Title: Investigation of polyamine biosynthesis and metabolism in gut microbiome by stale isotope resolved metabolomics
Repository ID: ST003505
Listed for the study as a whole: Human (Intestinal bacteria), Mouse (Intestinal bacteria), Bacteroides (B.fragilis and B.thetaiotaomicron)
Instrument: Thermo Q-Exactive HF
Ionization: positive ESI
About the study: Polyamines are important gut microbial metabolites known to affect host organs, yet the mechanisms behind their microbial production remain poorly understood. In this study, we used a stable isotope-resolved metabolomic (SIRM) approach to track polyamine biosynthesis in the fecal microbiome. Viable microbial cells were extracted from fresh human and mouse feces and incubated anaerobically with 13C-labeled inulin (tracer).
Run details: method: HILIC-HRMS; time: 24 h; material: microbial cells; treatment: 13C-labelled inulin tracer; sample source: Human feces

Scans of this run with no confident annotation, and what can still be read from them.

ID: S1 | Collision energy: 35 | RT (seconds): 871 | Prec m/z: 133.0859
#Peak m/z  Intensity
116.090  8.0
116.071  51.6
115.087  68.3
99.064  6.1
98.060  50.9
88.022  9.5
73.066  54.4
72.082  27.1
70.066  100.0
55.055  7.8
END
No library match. Formula: undetermined. Mass differences fit C2H4O2 to 73.066. The spectrum may be mixed.

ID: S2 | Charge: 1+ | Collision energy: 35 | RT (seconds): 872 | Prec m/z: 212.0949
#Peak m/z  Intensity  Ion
212.095  100.0  C7H18NO4S+ precursor
168.069  5.6  C5H14NO3S+ (C2H4O lost)
123.011  9.9  C3H7O3S+ (C4H11NO lost)
90.092  11.2  C4H12NO+ (C3H6O3S lost)
72.082  5.0  C4H10N+ (C3H8O4S lost)
59.050  1.0  C3H7O+ (C4H11NO3S lost)
58.066  1.5  C3H8N+ (C4H10O4S lost)
END
Composition C7H18NO4S+; not identified further.
Chance of each structure for C7H17NO4S [M+H]+: C[N+](C)(CCO)CCCS(=O)(=O)[O-], p=30% | something else, p=70%

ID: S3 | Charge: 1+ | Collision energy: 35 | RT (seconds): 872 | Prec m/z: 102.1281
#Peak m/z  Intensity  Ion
102.128  100.0  C6H16N+ precursor
74.097  12.2  C4H12N+ (C2H4 lost)
72.082  1.8  C4H10N+ (C2H6 lost)
58.066  4.1  C3H8N+ (C3H8 lost)
END
[M+H]+ of C6H15N, probably Triethylamine, CCN(CC)CC.
Chance of each structure for C6H15N [M+H]+: Triethylamine, CCN(CC)CC, p=77% | something else, p=23%

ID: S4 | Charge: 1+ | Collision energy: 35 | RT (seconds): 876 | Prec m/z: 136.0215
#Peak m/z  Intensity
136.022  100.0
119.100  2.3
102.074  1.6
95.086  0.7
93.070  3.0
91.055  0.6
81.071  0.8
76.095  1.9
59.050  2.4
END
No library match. Formula: undetermined.

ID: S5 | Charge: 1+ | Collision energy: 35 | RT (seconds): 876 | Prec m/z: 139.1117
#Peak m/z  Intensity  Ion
139.112  100.0  C9H15O+ precursor
121.101  15.3  C9H13+ (H2O lost)
121.028  2.2
97.065  8.6  C6H9O+ (C3H6 lost)
95.086  5.4  C7H11+ (C2H4O lost)
93.070  9.6  C7H9+ (C2H6O lost)
83.050  22.1  C5H7O+ (C4H8 lost)
81.071  5.6  C6H9+ (C3H6O lost)
79.055  2.2  C6H7+ (C3H8O lost)
69.071  12.7  C5H9+ (C4H6O lost)
69.034  53.9  C4H5O+ (C5H10 lost)
56.966  3.5
55.055  3.3  C4H7+ (C5H8O lost)
55.019  2.7  C3H3O+ (C6H12 lost)
END
[M+H]+ of C9H14O; best candidate, uncertain: Isophorone, CC1=CC(=O)CC(C)(C)C1.
Chance of each structure for C9H14O [M+H]+: Isophorone, CC1=CC(=O)CC(C)(C)C1, p=51% | 4-ethyl-3,4-dimethylcyclopent-2-en-1-one, CCC1(C)CC(=O)C=C1C, p=8% | 2-ethylidene-4,4-dimethylcyclopentan-1-one, CC=C1CC(C)(C)CC1=O, p=5% | 5-ethyl-3-methylcyclohex-2-en-1-one, CCC1CC(=O)C=C(C)C1, p=4% | 3,6-dimethylcyclohept-2-en-1-one, CC1=CC(=O)CC(C)CC1, p=4% | something else, p=28%

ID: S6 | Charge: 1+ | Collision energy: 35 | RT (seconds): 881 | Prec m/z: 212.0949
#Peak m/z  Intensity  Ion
212.095  100.0  C7H18NO4S+ precursor
168.069  2.4  C5H14NO3S+ (C2H4O lost)
123.011  6.7  C3H7O3S+ (C4H11NO lost)
90.092  9.4  C4H12NO+ (C3H6O3S lost)
72.081  4.1  C4H10N+ (C3H8O4S lost)
59.050  0.9  C3H7O+ (C4H11NO3S lost)
58.066  1.0  C3H8N+ (C4H10O4S lost)
END
Composition C7H18NO4S+; not identified further.
Chance of each structure for C7H17NO4S [M+H]+: C[N+](C)(CCO)CCCS(=O)(=O)[O-], p=30% | something else, p=70%

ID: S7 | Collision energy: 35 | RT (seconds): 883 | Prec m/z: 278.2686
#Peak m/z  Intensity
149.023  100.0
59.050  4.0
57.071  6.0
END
Composition C15H36NO3+; not identified further. Another ion of the same compound would help confirm this.

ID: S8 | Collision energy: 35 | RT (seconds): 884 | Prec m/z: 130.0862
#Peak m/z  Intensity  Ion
130.086  69.7  C6H12NO2+ precursor
88.076  9.8  C4H10NO+ (C2H2O lost)
84.081  63.7  C5H10N+ (CH2O2 lost)
84.045  31.4  C4H6NO+ (C2H6O lost)
70.066  100.0  C4H8N+ (C2H4O2 lost)
69.071  6.4  C5H9+ (CH3NO2 lost)
END
Likely formula C6H11NO2 ([M+H]+, ion C6H12NO2+).
Chance of each structure for C6H11NO2 [M+H]+: 3-iminohexanoic acid, CCCC(=N)CC(=O)O, p=6% | 5-iminohexanoic acid, CC(=N)CCCC(=O)O, p=4% | O=C(O)CC1CCCN1, p=4% | something else, p=86%

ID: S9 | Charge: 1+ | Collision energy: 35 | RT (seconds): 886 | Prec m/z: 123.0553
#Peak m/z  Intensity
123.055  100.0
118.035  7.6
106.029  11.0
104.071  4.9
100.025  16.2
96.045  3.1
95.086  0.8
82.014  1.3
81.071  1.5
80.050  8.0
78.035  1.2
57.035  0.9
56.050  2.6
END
Composition C6H7N2O+; not identified further.

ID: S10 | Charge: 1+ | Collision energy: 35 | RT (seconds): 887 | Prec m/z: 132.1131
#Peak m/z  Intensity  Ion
132.113  5.0  C5H14N3O+ precursor
116.071  9.9
115.087  100.0  C5H11N2O+ (NH3 lost)
98.060  77.8
73.066  13.8  C4H9O+ (CH5N3 lost)
72.081  41.1  C4H10N+ (CH4N2O lost)
70.066  17.8  C4H8N+ (CH6N2O lost)
55.055  6.1  C4H7+ (CH7N3O lost)
END
[M+H]+ of C5H13N3O; best candidate, uncertain: N-carbamoylputrescine, NCCCCNC(N)=O.
Chance of each structure for C5H13N3O [M+H]+: N-carbamoylputrescine, NCCCCNC(N)=O, p=68% | something else, p=32%

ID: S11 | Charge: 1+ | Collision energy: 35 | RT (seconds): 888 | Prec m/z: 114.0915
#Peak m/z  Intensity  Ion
114.092  100.0  C6H12NO+ precursor
98.060  1.9  C5H8NO+ (CH4 lost)
97.065  1.5  C6H9O+ (NH3 lost)
96.081  4.4  C6H10N+ (H2O lost)
79.055  3.4  C6H7+ (H2O + NH3 lost)
72.081  1.2  C4H10N+ (C2H2O lost)
70.066  0.8  C4H8N+ (C2H4O lost)
69.071  3.9  C5H9+ (CH3NO lost)
68.050  0.5  C4H6N+ (C2H6O lost)
55.055  1.7  C4H7+ (C2H5NO lost)
END
Likely Caprolactam, OC1=NCCCCC1 or a close isomer (C6H11NO, [M+H]+).
Chance of each structure for C6H11NO [M+H]+: Caprolactam, OC1=NCCCCC1, p=35% | Cyclohexanone oxime, ON=C1CCCCC1, p=7% | something else, p=58%

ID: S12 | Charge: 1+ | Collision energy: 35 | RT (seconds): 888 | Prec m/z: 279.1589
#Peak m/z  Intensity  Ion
150.027  4.3
149.023  100.0  C8H5O3+ (C8H18O lost)
57.071  5.7  C4H9+
END
Tentatively Dibutyl phthalate, CCCCOC(=O)c1ccccc1C(=O)OCCCC or a related isomer (C16H22O4, [M+H]+).
Chance of each structure for C16H22O4 [M+H]+: Dibutyl phthalate, CCCCOC(=O)c1ccccc1C(=O)OCCCC, p=55% | Diisobutyl phthalate, CC(C)COC(=O)c1ccccc1C(=O)OCC(C)C, p=11% | something else, p=34%

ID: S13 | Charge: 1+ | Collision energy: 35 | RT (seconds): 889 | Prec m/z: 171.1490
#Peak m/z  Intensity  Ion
171.149  100.0  C9H19N2O+ precursor
154.086  5.6
153.127  3.4
126.091  3.5  C7H12NO+ (C2H7N lost)
125.107  32.2  C7H13N2+ (C2H6O lost)
89.071  82.6  C3H9N2O+ (C6H10 lost)
83.086  19.3  C6H11+ (C3H8N2O lost)
72.045  60.7  C3H6NO+ (C6H13N lost)
69.071  8.5  C5H9+ (C4H10N2O lost)
55.055  6.7  C4H7+ (C5H12N2O lost)
END
Likely formula C9H18N2O ([M+H]+, ion C9H19N2O+).
Chance of each structure for C9H18N2O [M+H]+: 3-Cyclohexyl-1,1-dimethylurea, CN(C)C(=O)NC1CCCCC1, p=27% | something else, p=73%

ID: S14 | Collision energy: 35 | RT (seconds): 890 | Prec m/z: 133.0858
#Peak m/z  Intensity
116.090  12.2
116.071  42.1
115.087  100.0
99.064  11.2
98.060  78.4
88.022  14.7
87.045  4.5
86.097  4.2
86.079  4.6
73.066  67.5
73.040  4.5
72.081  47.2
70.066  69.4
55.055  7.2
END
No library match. Formula: undetermined. Mass differences fit C2H4O2 to 73.066. Fragments with one fitting formula: 73.066 C4H9O+.

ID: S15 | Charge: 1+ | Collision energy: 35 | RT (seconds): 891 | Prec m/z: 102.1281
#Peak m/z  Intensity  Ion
102.128  100.0  C6H16N+ precursor
85.065  1.3
74.097  12.3  C4H12N+ (C2H4 lost)
72.082  1.9  C4H10N+ (C2H6 lost)
58.066  3.9  C3H8N+ (C3H8 lost)
END
[M+H]+ of C6H15N, probably Triethylamine, CCN(CC)CC.
Chance of each structure for C6H15N [M+H]+: Triethylamine, CCN(CC)CC, p=77% | something else, p=23%

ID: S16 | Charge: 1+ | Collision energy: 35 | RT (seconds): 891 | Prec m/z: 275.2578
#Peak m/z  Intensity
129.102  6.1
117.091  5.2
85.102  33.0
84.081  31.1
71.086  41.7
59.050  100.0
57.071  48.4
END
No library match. Formula: undetermined. Fragments with one fitting formula: 117.091 C6H13O2+, 85.102 C6H13+.

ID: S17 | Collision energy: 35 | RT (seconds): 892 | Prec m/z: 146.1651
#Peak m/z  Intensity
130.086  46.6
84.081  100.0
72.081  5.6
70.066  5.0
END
[M+H]+ of C7H19N3; best candidate, uncertain: spermidine, NCCCCNCCCN. Much of the strong signal is not assigned to this ion.

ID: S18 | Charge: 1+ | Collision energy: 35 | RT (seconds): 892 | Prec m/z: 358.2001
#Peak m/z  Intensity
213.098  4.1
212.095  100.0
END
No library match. Formula: undetermined.

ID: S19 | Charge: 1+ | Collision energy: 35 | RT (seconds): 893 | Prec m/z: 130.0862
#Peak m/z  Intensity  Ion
130.086  51.0  C6H12NO2+ precursor
84.081  100.0  C5H10N+ (CH2O2 lost)
70.066  8.5  C4H8N+ (C2H4O2 lost)
END
[M+H]+ of C6H11NO2; best candidate, uncertain: Pipecolic acid, O=C(O)C1CCCCN1.
Chance of each structure for C6H11NO2 [M+H]+: Pipecolic acid, O=C(O)C1CCCCN1, p=61% | something else, p=39%

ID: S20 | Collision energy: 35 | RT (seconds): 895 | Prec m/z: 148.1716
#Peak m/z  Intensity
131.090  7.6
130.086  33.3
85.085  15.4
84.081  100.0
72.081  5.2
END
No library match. Formula: undetermined. The spectrum may be mixed.

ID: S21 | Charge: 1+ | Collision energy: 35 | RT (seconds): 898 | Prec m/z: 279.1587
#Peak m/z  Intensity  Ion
150.027  4.6
149.023  100.0  C8H5O3+ (C8H18O lost)
57.071  5.1  C4H9+
END
Tentatively Dibutyl phthalate, CCCCOC(=O)c1ccccc1C(=O)OCCCC or a related isomer (C16H22O4, [M+H]+).
Chance of each structure for C16H22O4 [M+H]+: Dibutyl phthalate, CCCCOC(=O)c1ccccc1C(=O)OCCCC, p=55% | Diisobutyl phthalate, CC(C)COC(=O)c1ccccc1C(=O)OCC(C)C, p=11% | something else, p=34%

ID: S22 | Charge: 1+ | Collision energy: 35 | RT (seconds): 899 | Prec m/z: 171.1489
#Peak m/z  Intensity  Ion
171.149  100.0  C9H19N2O+ precursor
153.127  4.8
125.107  21.1  C7H13N2+ (C2H6O lost)
89.071  83.8  C3H9N2O+ (C6H10 lost)
83.086  16.4  C6H11+ (C3H8N2O lost)
72.045  55.0  C3H6NO+ (C6H13N lost)
69.071  9.1  C5H9+ (C4H10N2O lost)
55.055  5.7  C4H7+ (C5H12N2O lost)
END
Likely formula C9H18N2O ([M+H]+, ion C9H19N2O+).
Chance of each structure for C9H18N2O [M+H]+: 3-Cyclohexyl-1,1-dimethylurea, CN(C)C(=O)NC1CCCCC1, p=27% | something else, p=73%
